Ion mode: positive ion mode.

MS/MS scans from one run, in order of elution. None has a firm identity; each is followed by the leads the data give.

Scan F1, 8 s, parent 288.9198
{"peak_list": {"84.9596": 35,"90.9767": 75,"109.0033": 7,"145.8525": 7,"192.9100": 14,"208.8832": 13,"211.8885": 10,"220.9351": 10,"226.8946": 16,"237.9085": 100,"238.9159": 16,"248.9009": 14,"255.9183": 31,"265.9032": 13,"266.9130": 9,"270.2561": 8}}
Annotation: Likely inorganic or metal-containing ion.

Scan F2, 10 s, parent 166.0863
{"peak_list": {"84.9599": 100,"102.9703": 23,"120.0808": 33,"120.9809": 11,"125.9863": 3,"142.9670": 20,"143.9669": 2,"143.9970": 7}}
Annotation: Ion formula C9H12NO2+; adduct and structure open. Much of the strong signal is not assigned to this ion.

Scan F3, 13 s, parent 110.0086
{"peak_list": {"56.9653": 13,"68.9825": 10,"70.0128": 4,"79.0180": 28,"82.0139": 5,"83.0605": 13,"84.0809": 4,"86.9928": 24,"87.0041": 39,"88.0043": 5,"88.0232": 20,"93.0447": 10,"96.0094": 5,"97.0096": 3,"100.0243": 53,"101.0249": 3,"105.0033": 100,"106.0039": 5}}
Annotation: Reads as magnesium adduct ion (MgC3H4NO2+).

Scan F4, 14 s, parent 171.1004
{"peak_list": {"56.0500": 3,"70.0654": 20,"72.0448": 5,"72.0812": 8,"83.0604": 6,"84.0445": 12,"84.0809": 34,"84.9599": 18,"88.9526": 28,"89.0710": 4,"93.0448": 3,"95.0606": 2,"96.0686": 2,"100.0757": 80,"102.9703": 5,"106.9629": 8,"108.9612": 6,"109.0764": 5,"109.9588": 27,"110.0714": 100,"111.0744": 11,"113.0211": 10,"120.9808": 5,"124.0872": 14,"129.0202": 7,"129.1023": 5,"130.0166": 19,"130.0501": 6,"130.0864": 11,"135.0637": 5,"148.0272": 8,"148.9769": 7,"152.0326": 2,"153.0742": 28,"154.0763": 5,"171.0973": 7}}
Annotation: Small ions: 109.0764 C6H9N2+. Formula: undetermined. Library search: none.

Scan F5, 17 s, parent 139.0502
{"peak_list": {"56.9653": 2,"74.0967": 9,"81.0448": 2,"84.0809": 2,"93.0448": [10, "C5H5N2+ (loss of CH2O2)"],"93.0699": 3,"95.0604": [17, "C5H7N2+ (loss of CO2)"],"97.0397": 2,"121.0397": [79, "C6H5N2O+ (loss of H2O)"],"121.0648": 45,"122.0432": 3,"122.0680": 7,"139.0502": [100, "precursor"]}}
Annotation: Likely Urocanic acid, O=C(O)C=Cc1cnc[nH]1 (C6H6N2O2, [M+H]+). Class: Azoles.
Chance of each structure for C6H6N2O2 [M+H]+: 0.76 Urocanic acid, O=C(O)C=Cc1cnc[nH]1 | 0.05 2-(1H-pyrimidin-6-ylidene)acetic acid, O=C(O)C=C1C=CN=CN1 | 0.19 not listed

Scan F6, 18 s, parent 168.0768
{"peak_list": {"84.0810": 2,"84.9598": 10,"94.0652": 2,"95.0604": [100, "C5H7N2+ (loss of C2H3NO2)"],"96.0444": [14, "C5H6NO+ (loss of C2H4N2O)"],"96.0635": 3,"98.0600": 3,"102.9703": 2,"105.9630": 3,"107.0605": 3,"122.0586": 2,"124.0870": [12, "C6H10N3+ (loss of CO2)"],"126.0220": 3,"126.0550": [7, "C6H8NO2+ (loss of CH2N2)"],"128.0193": 2,"134.0600": 4,"138.0550": 24,"150.0551": 46,"151.0483": 5,"151.0589": 2,"152.0707": 23,"168.0771": [60, "precursor"]}}
Annotation: Likely Spinacine, O=C(O)C1Cc2[nH]cnc2CN1 (C7H9N3O2, [M+H]+). Class: Carboxylic acids and derivatives.
Chance of each structure for C7H9N3O2 [M+H]+: 0.80 Spinacine, O=C(O)C1Cc2[nH]cnc2CN1 | 0.20 not listed

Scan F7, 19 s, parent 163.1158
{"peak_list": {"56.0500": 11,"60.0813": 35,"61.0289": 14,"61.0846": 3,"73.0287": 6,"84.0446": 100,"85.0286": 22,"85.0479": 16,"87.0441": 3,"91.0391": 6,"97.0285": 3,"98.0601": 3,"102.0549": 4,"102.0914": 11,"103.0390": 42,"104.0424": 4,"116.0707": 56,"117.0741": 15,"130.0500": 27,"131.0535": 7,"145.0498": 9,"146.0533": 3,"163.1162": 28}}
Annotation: Ion formula C7H16NO3+; adduct and structure open. Class: Organonitrogen compounds. The selected precursor is its M+1 isotope peak.

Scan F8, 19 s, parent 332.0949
{"peak_list": {"70.0655": [19, "C4H8N+"],"72.0811": [5, "C4H10N+"],"84.0445": 3,"84.0810": [16, "C5H10N+"],"86.0966": [11, "C5H12N+"],"114.0662": 7,"116.0708": [4, "C5H10NO2+"],"121.0648": [5, "C8H9O+"],"129.1023": 9,"130.0504": 3,"130.0864": [13, "C6H12NO2+"],"133.0610": 3,"143.0317": [8, "C4H8NaO4+"],"147.0766": 3,"147.1129": 16,"157.0975": 3,"157.1338": 11,"173.1288": 3,"176.0321": 8,"184.0635": 6,"185.0926": 3,"210.0738": [7, "C8H13NNaO4+"],"211.0577": [8, "C8H12NaO5+"],"226.0686": [9, "C8H13NNaO5+"],"228.0843": [5, "C8H15NNaO5+"],"234.0741": 4,"236.0532": 6,"244.0792": 3,"252.0840": [7, "C10H15NNaO5+ (loss of CH4O4)"],"254.0634": 3,"270.0951": 3,"272.0740": [13, "C9H15NNaO7+ (loss of C2H4O2)"],"296.0736": 14,"314.0843": [100, "C11H17NNaO8+ (loss of H2O)"],"315.0882": 7,"332.0954": [79, "precursor"]}}
Annotation: Tentatively CC(=O)NC1CC(O)(C(=O)O)OC(C(O)C(O)CO)C1O or a related isomer (C11H19NO9, [M+Na]+).
Chance of each structure for C11H19NO9 [M+Na]+: 0.28 N-acetylneuraminate, CC(=O)NC1C(O)CC(O)(C(=O)O)OC1C(O)C(O)CO | 0.08 CC(=O)NC(O)(CC(=O)C(=O)O)CC(O)C(O)C(O)CO | 0.07 CC(=O)N(O)C1C(O)CC(O)(C(=O)O)OC1CC(O)CO | 0.07 CC(=O)NC1CC(O)(C(=O)O)OC(C(O)C(O)CO)C1O | 0.50 not listed

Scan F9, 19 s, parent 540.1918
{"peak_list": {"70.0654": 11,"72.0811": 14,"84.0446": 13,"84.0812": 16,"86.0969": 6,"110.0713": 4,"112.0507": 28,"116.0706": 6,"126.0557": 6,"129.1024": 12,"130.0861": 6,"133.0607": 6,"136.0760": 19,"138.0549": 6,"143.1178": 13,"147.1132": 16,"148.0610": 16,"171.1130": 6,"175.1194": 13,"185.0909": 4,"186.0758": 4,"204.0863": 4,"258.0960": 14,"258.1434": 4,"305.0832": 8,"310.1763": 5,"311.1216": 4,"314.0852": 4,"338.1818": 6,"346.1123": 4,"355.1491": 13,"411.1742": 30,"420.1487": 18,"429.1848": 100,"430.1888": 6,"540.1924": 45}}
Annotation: Small ions: 126.0557 C6H8NO2+, 116.0706 C5H10NO2+, 86.0969 C5H12N+, 84.0812 C5H10N+, 84.0446 C4H6NO+, 72.0811 C4H10N+, 70.0654 C4H8N+. Commonly read as 84.0812 (lysine or pipecolate immonium), though other structures fit. Formula: undetermined. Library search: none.

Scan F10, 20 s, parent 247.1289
{"peak_list": {"69.0703": 3,"72.0811": [29, "C4H10N+"],"84.0446": [5, "C4H6NO+"],"84.0810": [4, "C5H10N+"],"85.0286": [13, "C4H5O2+"],"86.0966": [100, "C5H12N+"],"87.0998": 3,"103.0392": 2,"118.0864": 4,"129.1023": [5, "C6H13N2O+"],"130.0501": 4,"133.0609": [6, "C4H9N2O3+"],"147.0766": 2,"148.0606": [7, "C5H10NO4+ (loss of C5H9NO)"],"183.1130": [5, "C9H15N2O2+ (loss of CH2O2 + H2O)"],"229.1185": 3,"247.1293": [4, "precursor"]}}
Annotation: Likely formula C10H18N2O5 ([M+H]+, ion C10H19N2O5+). Class: Carboxylic acids and derivatives.
Chance of each structure for C10H18N2O5 [M+H]+: 0.13 Ile-Asp, CCC(C)C(N)C(=O)NC(CC(=O)O)C(=O)O | 0.11 Leu-Asp, CC(C)CC(N)C(=O)NC(CC(=O)O)C(=O)O | 0.07 Asp-Ile, CCC(C)C(NC(=O)C(N)CC(=O)O)C(=O)O | 0.69 not listed

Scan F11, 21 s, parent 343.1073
{"peak_list": {"70.0655": [11, "C4H8N+"],"72.0812": 2,"81.0337": [5, "C5H5O+"],"84.0809": [7, "C5H10N+"],"86.0966": 3,"110.0714": 3,"112.0507": [100, "C4H6N3O+"],"121.0647": 3,"129.1025": 3,"134.0273": 3,"147.0551": 2,"168.0479": [5, "C8H10NOS+"],"186.0584": 4,"190.0613": [7, "C9H8N3O2+"],"192.0768": 3,"210.0878": 3,"214.0535": [22, "C9H12NO3S+"],"232.0641": [33, "C9H14NO4S+"]}}
Annotation: Likely formula C13H18N4O5S ([M+H]+, ion C13H19N4O5S+).
Chance of each structure for C13H18N4O5S [M+H]+: 0.44 Nc1ccn(C2OC(CSCCC(N)C(=O)O)=CC2O)c(=O)n1 | 0.56 not listed

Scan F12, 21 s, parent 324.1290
{"peak_list": {"60.0449": [32, "C2H6NO+"],"60.0561": 82,"70.0656": [16, "C4H8N+"],"72.0811": [20, "C4H10N+"],"81.0338": [12, "C5H5O+"],"84.0446": [26, "C4H6NO+"],"84.0810": [32, "C5H10N+"],"86.0966": [44, "C5H12N+"],"97.0286": [12, "C5H5O2+"],"103.0391": [11, "C4H7O3+"],"112.0507": 55,"113.0540": 18,"121.0285": [96, "C7H5O2+"],"126.0549": [19, "C6H8NO2+"],"127.0867": 37,"129.1022": 13,"130.0865": [13, "C6H12NO2+"],"132.1020": [12, "C6H14NO2+"],"138.0555": [13, "C7H8NO2+"],"150.0550": [16, "C8H8NO2+"],"151.0392": [27, "C8H7O3+"],"166.0500": [17, "C8H8NO3+"],"167.0342": [78, "C8H7O4+"],"168.0658": [11, "C8H10NO3+"],"172.0603": [12, "C7H10NO4+"],"178.0497": [12, "C9H8NO3+"],"179.0343": [34, "C9H7O4+"],"196.0606": [21, "C9H10NO4+"],"197.0447": [55, "C9H9O5+"],"214.0713": [21, "C9H12NO5+"],"215.0555": [16, "C9H11O6+"],"232.0820": [13, "C9H14NO6+ (loss of C3H8O3)"],"256.0818": [16, "C11H14NO6+ (loss of CH8O3)"],"264.1341": 16,"274.0920": [100, "C11H16NO7+ (loss of CH6O2)"],"292.1013": [13, "C11H18NO8+ (loss of CH4O)"]}}
Annotation: Tentatively COC1(C(=O)O)CC(O)C(NC(C)=O)C(C(O)C(O)CO)O1 or a related isomer (C12H21NO9, [M+H]+). Class: Organooxygen compounds.
Chance of each structure for C12H21NO9 [M+H]+: 0.32 COC1(C(=O)O)CC(O)C(NC(C)=O)C(C(O)C(O)CO)O1 | 0.05 COC1CC(O)(C(=O)O)OC(C(O)C(O)CO)C1NC(C)=O | 0.03 COC(CO)C(O)C1OC(O)(C(=O)O)CC(O)C1NC(C)=O | 0.60 not listed

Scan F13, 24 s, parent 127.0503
{"peak_list": {"54.0347": 1,"55.0548": 1,"55.9349": 2,"56.0500": [2, "C3H6N+ (loss of C2HNO2)"],"56.9653": 3,"67.9354": 1,"70.0657": 1,"71.0497": 1,"81.0337": 1,"81.0702": 1,"82.0290": [2, "C4H4NO+ (loss of CH3NO)"],"82.0653": 9,"84.0446": [14, "C4H6NO+ (loss of HNCO)"],"84.0809": 2,"84.9599": 24,"85.0483": 1,"85.9633": 1,"86.0602": 1,"86.0967": 1,"100.0242": 1,"100.0758": 1,"102.9704": 6,"105.0034": 1,"108.0114": 1,"108.0446": 1,"109.0287": 2,"109.0398": [8, "C5H5N2O+ (loss of H2O)"],"110.0238": [29, "C5H4NO2+ (loss of NH3)"],"110.0600": 1,"111.0273": 1,"120.9809": 3,"127.0503": [100, "precursor"]}}
Annotation: Likely Thymine, Cc1cnc(O)nc1O (C5H6N2O2, [M+H]+). Class: Diazines.
Chance of each structure for C5H6N2O2 [M+H]+: 0.86 Thymine, Cc1cnc(O)nc1O | 0.14 not listed

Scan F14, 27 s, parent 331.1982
{"peak_list": {"60.0449": [6, "C2H6NO+"],"70.0655": [22, "C4H8N+"],"72.0812": [35, "C4H10N+"],"74.0604": [5, "C3H8NO+"],"84.0446": [27, "C4H6NO+"],"84.0810": [22, "C5H10N+"],"85.0286": [8, "C4H5O2+"],"86.0966": [100, "C5H12N+"],"88.0395": [5, "C3H6NO2+"],"101.0711": [6, "C4H9N2O+"],"102.0551": [12, "C4H8NO2+"],"110.0715": [5, "C5H8N3+"],"114.0665": [4, "C4H8N3O+"],"116.0708": [12, "C5H10NO2+"],"121.0649": 3,"125.0711": [13, "C6H9N2O+"],"129.1024": [20, "C6H13N2O+"],"130.0501": [34, "C5H8NO3+"],"130.0865": [10, "C6H12NO2+"],"136.0620": 13,"143.1182": [13, "C7H15N2O+"],"147.0766": [48, "C5H11N2O3+"],"147.1133": [8, "C6H15N2O2+"],"148.0608": [17, "C5H10NO4+"],"157.1339": [54, "C8H17N2O+"],"161.0923": [8, "C6H13N2O3+"],"171.1131": [7, "C8H15N2O2+"],"171.1494": [8, "C9H19N2O+"],"175.1193": [11, "C6H15N4O2+"],"185.1288": [17, "C9H17N2O2+"],"201.1241": [5, "C9H17N2O3+"],"211.1082": [9, "C10H15N2O3+"],"217.0827": 4,"219.0978": [8, "C8H15N2O5+"],"231.0978": [6, "C9H15N2O5+"],"304.1624": 4}}
Annotation: Likely formula C14H26N4O5 ([M+H]+, ion C14H27N4O5+). This scan alone may not settle the call.
Chance of each structure for C14H26N4O5 [M+H]+: 0.08 Ala-Leu-Gln, CC(C)CC(NC(=O)C(C)N)C(=O)NC(CCC(N)=O)C(=O)O | 0.04 Ile-Ala-Gln, CCC(C)C(N)C(=O)NC(C)C(=O)NC(CCC(N)=O)C(=O)O | 0.04 Leu-Ala-Gln, CC(C)CC(N)C(=O)NC(C)C(=O)NC(CCC(N)=O)C(=O)O | 0.04 Ala-Ile-Gln, CCC(C)C(NC(=O)C(C)N)C(=O)NC(CCC(N)=O)C(=O)O | 0.80 not listed

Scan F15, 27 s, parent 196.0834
{"peak_list": {"56.9665": 2,"60.0461": 2,"70.0667": 2,"72.0824": 4,"84.0458": 2,"84.0822": 11,"86.0978": 5,"87.0454": 7,"89.0611": 6,"110.0602": 13,"110.0714": [4, "C5H8N3+ (loss of C2H2N2O2)"],"120.0809": 11,"121.0660": 2,"126.0219": 2,"129.1024": 8,"130.0866": 5,"136.0485": 2,"144.9977": 2,"147.1128": 4,"149.9624": 2,"151.0624": 2,"152.0573": [4, "C5H6N5O+ (loss of C2H4O)"],"153.0647": 2,"154.9311": 3,"154.9430": 3,"165.0647": [9, "C6H7N5O+•"],"168.1017": 5,"170.0603": 2,"172.9429": 12,"172.9534": 9,"172.9930": 2,"178.0863": 2,"181.0597": [83, "C6H7N5O2+•"],"182.0630": 2,"190.9518": 18,"196.0827": [100, "precursor"]}}
Annotation: Best ion formula, uncertain: C7H10N5O2+. The call may need more than this one scan.
